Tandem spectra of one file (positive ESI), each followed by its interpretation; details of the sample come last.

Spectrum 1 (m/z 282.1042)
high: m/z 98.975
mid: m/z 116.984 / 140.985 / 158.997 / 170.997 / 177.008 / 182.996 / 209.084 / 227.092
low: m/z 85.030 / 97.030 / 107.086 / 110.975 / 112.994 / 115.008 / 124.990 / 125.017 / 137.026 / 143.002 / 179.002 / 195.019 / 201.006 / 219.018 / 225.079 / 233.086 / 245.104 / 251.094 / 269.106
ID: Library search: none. Formula: undetermined. Retention 3.9 min.

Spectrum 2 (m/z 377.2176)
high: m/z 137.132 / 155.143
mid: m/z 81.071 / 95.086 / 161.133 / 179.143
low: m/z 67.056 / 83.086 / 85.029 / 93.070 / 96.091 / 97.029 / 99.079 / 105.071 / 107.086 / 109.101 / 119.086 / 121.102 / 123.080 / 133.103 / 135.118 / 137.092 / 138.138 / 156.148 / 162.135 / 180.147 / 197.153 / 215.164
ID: Ion C18H33O8+, likely [M+H]+ of C18H32O8; structure open. Retention 5.1 min.
Peaks: m/z 215.164 C12H23O3+; m/z 179.143 C12H19O+; m/z 161.133 C12H17+; m/z 155.143 C10H19O+; m/z 137.132 C10H17+; m/z 121.102 C9H13+; m/z 119.086 C9H11+; m/z 109.101 C8H13+; m/z 107.086 C8H11+; m/z 95.086 C7H11+; m/z 93.070 C7H9+; m/z 85.029 C4H5O2+; m/z 81.071 C6H9+

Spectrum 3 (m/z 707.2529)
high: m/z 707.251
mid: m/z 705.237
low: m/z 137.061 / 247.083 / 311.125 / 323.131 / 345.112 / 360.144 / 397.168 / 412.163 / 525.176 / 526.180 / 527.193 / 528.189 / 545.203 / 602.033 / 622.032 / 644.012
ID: Ion formula probably C32H44NaO16+. Retention 3.9 min.

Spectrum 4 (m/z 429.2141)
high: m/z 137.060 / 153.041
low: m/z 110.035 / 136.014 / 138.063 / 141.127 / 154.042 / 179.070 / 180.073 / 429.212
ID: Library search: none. Formula: undetermined. Small ions: 137.060 C8H9O2+, 110.035 C4H4N3O+. Retention 5.2 min.

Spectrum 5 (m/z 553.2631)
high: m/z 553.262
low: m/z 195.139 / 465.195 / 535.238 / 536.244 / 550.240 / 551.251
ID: Ion formula probably C26H42NaO11+. This scan alone may not settle the call. Retention 3.9 min.

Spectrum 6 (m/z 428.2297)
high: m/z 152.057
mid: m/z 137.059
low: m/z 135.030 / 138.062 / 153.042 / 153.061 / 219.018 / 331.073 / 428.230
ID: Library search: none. Formula: undetermined. Retention 5.1 min.

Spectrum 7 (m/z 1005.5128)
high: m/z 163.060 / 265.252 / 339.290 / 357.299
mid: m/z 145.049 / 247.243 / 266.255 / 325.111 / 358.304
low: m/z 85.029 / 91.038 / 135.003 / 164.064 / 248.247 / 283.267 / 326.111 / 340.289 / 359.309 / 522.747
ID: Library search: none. Formula: undetermined. Small ions: 163.060 C6H11O5+, 145.049 C6H9O4+. Often a marker: 163.060 (hexose oxonium); isomers are possible. Retention 6.6 min.

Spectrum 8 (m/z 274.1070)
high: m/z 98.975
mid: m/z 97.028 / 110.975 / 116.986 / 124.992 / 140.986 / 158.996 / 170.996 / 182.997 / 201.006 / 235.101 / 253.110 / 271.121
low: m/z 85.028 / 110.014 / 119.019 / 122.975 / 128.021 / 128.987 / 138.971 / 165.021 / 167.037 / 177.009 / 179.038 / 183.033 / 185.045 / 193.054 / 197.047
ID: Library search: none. Formula: undetermined. Small ions: 97.028 C5H5O2+, 85.028 C4H5O2+. Retention 4.6 min.

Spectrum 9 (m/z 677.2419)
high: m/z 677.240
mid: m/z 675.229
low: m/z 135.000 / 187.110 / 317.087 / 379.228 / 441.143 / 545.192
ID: Ion formula probably C31H42NaO15+. Retention 4.0 min.

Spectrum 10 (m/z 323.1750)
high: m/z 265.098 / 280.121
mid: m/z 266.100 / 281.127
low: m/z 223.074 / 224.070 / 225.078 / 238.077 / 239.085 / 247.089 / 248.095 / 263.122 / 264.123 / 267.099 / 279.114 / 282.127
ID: Likely 1,4-Bis(N-isopropylamino)anthraquinone, CC(C)Nc1ccc(NC(C)C)c2c1C(=O)c1ccccc1C2=O (C20H22N2O2, [M+H]+). Class: Anthracenes. Retention 7.9 min.
Possible structures for C20H22N2O2 [M+H]+ (probability): 1,4-Bis(N-isopropylamino)anthraquinone, CC(C)Nc1ccc(NC(C)C)c2c1C(=O)c1ccccc1C2=O: 79%; something else: 21%
Peaks: m/z 280.121 C17H16N2O2+•; m/z 265.098 C16H13N2O2+ loss of C4H10; m/z 224.070 C14H10NO2+ loss of C6H13N

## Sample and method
Source given for the study: food metagenome
Instrument: maXis
Preparation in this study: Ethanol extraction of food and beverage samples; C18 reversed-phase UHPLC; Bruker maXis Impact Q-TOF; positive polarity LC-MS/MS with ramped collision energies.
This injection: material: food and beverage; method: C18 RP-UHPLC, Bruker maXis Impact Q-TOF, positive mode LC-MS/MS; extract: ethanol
Project: Global Foodomics dataset 3500
Keywords: food
Accession: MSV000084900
